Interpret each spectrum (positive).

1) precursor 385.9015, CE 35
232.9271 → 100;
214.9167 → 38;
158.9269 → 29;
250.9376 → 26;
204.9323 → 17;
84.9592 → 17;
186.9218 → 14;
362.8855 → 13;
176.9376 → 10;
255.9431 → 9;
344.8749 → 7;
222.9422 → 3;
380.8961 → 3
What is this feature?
Reads as inorganic or metal-containing ion. Eluted at 13.7 min.

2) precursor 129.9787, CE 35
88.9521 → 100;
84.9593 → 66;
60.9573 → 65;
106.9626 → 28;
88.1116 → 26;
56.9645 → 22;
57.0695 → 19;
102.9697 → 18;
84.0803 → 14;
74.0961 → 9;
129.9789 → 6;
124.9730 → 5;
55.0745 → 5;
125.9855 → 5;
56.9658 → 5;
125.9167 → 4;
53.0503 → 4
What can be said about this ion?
Reads as inorganic or metal-containing ion. The spectrum may be mixed. Eluted at 13.7 min.

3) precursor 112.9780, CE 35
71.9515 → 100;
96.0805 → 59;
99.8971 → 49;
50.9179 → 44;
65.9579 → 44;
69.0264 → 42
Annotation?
Reads as inorganic or metal-containing ion. Eluted at 13.7 min.

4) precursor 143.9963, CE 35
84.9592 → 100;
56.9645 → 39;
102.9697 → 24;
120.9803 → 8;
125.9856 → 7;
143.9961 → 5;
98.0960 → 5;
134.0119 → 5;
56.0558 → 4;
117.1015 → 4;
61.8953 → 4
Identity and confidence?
Reads as inorganic or metal-containing ion. Eluted at 13.7 min.

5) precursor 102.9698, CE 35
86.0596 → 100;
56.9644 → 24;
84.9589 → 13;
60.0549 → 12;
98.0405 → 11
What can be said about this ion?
Losses from the precursor: H2O to 84.9589, CH2O2 to 56.9644. Eluted at 13.7 min.

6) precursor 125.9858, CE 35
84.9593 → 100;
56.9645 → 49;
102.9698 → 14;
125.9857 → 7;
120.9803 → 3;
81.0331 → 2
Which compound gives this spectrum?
Probably not a sample metabolite as such: calcium adduct ion, CaC3H4NO2+. Eluted at 13.7 min.

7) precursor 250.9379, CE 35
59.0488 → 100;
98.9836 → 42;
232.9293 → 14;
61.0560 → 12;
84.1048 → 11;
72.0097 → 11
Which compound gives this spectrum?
Best ion formula, uncertain: C4H5NaO7PS+. This ion alone may not settle the call. Some main peaks are unassigned, so the spectrum may be mixed. The spectrum may be mixed. Eluted at 13.7 min.

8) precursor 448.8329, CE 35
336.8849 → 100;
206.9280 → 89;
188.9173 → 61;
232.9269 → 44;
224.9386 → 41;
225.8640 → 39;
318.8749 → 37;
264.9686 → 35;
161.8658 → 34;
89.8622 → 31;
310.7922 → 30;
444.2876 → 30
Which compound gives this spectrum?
Reads as inorganic or metal-containing ion. Eluted at 13.8 min.

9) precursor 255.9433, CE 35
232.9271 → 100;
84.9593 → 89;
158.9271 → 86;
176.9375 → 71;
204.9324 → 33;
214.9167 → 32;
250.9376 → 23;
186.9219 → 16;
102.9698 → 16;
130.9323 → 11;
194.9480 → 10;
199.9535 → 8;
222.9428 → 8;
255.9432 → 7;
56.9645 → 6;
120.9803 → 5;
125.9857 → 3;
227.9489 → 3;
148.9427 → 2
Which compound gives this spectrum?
Reads as inorganic or metal-containing ion. Eluted at 13.8 min.

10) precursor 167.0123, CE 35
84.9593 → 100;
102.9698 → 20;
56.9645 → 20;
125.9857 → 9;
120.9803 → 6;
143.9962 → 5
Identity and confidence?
Reads as inorganic or metal-containing ion. Eluted at 13.8 min.

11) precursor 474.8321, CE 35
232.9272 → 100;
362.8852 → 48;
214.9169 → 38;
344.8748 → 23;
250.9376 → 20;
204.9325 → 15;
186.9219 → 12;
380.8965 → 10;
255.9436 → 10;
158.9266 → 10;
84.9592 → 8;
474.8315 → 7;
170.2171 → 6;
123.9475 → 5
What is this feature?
Reads as inorganic or metal-containing ion. Eluted at 13.8 min.

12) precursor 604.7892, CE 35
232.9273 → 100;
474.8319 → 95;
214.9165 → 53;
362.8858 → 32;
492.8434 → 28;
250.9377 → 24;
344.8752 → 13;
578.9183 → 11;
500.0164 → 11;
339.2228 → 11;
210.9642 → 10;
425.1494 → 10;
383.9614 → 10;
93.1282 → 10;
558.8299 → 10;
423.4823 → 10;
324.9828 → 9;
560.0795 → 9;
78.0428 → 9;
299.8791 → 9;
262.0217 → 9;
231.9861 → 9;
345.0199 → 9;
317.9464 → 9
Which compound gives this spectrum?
Reads as inorganic or metal-containing ion. Eluted at 13.8 min.

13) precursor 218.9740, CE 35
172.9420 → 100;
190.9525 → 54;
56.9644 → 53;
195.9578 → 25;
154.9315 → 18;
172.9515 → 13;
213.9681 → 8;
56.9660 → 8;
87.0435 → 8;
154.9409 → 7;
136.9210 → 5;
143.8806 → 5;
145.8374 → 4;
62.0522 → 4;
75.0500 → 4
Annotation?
Reads as inorganic or metal-containing ion. Eluted at 13.8 min.

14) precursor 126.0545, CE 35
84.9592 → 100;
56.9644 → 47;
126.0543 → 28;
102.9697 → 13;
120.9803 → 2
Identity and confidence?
Composition C6H8NO2+; not identified further. Some main peaks are unassigned, so the spectrum may be mixed. The spectrum may be mixed. Eluted at 13.8 min.

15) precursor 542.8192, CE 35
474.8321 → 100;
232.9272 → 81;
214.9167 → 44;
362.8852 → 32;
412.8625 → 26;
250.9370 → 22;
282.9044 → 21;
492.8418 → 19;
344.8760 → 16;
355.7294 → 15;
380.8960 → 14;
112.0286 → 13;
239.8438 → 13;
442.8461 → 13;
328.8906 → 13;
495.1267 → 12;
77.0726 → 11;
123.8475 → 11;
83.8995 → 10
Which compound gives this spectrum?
Reads as inorganic or metal-containing ion. Eluted at 13.8 min.

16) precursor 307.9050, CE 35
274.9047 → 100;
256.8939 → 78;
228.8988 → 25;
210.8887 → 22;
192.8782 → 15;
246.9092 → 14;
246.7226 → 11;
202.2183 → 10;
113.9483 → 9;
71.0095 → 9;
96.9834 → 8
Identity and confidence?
Reads as inorganic or metal-containing ion. Eluted at 13.8 min.

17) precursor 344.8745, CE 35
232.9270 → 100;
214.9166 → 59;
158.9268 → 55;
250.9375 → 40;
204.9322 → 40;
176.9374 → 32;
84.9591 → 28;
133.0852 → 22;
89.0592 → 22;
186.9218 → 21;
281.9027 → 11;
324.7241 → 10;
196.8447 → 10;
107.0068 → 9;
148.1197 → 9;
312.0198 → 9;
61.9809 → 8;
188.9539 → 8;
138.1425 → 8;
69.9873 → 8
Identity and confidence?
Reads as inorganic or metal-containing ion. Eluted at 13.8 min.

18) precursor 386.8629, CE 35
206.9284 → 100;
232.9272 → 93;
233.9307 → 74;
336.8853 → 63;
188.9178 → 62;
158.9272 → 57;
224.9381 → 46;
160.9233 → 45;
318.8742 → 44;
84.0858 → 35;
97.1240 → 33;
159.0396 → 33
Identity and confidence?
Reads as inorganic or metal-containing ion. Eluted at 13.8 min.

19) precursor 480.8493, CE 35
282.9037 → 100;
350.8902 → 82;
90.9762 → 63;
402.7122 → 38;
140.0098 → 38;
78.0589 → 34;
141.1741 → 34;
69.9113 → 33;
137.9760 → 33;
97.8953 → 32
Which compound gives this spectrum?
Reads as inorganic or metal-containing ion. Eluted at 14.0 min.

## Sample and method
Source: Homo sapiens
MS platform: Obitrap ID-X Tribrid
Clinical group: deceased body donor
Time: 2-10 days (fresh, pre-placement)
Method: HILIC, positive ESI, metabolomics
Decomposition stage: Fresh
Material: tibial bone
Project: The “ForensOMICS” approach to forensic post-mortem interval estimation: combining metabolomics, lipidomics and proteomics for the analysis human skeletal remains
